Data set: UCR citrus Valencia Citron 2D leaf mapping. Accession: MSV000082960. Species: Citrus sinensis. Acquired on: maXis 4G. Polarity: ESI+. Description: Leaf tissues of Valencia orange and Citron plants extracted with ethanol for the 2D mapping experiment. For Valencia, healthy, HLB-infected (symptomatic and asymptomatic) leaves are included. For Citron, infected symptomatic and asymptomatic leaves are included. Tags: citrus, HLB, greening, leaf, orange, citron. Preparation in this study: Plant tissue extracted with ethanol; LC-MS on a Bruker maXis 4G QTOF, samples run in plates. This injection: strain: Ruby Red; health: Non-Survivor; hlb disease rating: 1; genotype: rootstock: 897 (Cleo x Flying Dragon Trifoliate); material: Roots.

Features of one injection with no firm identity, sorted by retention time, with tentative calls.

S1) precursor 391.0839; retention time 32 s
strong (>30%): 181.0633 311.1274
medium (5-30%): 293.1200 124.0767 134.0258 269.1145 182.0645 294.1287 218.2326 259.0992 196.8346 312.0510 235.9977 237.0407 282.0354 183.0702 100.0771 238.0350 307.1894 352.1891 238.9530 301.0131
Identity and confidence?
Mass differences fit SO3 to 311.1274. Fragments with one fitting formula: 124.0767 C7H10NO+. Formula: undetermined. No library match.

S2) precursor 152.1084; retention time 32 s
strong (>30%): 121.0656 [C8H9O+ loss of CH5N] 152.1070 [precursor]
medium (5-30%): 123.0409 122.0673 124.0441 128.0151 106.0637 [C7H8N+ loss of C2H6O] 133.0766
weak (<5%): 95.0497 [C6H7O+ loss of C3H7N]
Annotation?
[M+H]+ of C9H13NO; best candidate, uncertain: N-Methyltyramine, CNCCc1ccc(O)cc1. A better scan would help confirm this.
Possible structures for C9H13NO [M+H]+ (probability): N-Methyltyramine, CNCCc1ccc(O)cc1 0.67; not listed 0.33

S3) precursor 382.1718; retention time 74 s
strong (>30%): 220.1200 [C10H14N5O+] 252.0759 [C14H10N3O2+]
medium (5-30%): 202.1070 162.0806 380.0689 184.1025 192.0505 136.0727 206.0683 221.1169 [C13H17O3+] 76.0113 119.0537 160.1055
weak (<5%): 233.0284 379.0531 207.0707 [C5H11N4O5+] 264.0001 118.0535 219.0128 175.1073 294.1625 325.1039
What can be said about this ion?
[M+H]+ of C16H23N5O6; a weak lead is Zeatin-o-glucoside, CC(=CCNc1ncnc2nc[nH]c12)COC1OC(CO)C(O)C(O)C1O or something close to it.
Possible structures for C16H23N5O6 [M+H]+ (probability): Zeatin-o-glucoside, CC(=CCNc1ncnc2nc[nH]c12)COC1OC(CO)C(O)C(O)C1O 0.57; not listed 0.43
